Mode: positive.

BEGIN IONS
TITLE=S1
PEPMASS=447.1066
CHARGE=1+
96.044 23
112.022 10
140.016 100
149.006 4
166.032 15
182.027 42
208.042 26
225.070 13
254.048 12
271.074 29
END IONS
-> Small ions: 96.044 C5H6NO+. tR 739 s.

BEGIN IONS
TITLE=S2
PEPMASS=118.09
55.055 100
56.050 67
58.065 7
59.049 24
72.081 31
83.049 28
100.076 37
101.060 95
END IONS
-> Not annotated. tR 743 s.

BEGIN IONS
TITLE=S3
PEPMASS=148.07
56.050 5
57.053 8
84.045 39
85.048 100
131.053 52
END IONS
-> No confident match or formula. tR 741 s.

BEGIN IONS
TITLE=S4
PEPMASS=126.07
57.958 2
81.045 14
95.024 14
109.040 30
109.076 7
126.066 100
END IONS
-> Not annotated. tR 743 s.

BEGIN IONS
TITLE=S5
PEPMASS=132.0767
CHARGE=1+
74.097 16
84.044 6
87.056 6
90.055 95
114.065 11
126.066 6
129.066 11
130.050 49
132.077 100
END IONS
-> Small ions: 90.055 C3H8NO2+, 87.056 C3H7N2O+, 84.044 C4H6NO+. tR 741 s.

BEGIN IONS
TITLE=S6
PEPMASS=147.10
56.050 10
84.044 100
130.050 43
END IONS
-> No confident match or formula. tR 743 s.

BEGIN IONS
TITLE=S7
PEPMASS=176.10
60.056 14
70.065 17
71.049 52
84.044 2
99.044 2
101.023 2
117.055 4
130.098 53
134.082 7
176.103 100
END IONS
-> No confident match or formula. tR 743 s.

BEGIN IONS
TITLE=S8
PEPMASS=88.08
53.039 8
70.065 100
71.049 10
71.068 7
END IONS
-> Unknown. tR 744 s.

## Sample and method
Sample origin: Homo sapiens
Mass spectrometer: Q Exactive
This injection: extract: chloroform/methanol/water (1:3:1); clinical group: resistant hypertension patients; smoking: NonSmoker; method: pHILIC, Q Exactive, positive mode MS/MS; material: urine
Project: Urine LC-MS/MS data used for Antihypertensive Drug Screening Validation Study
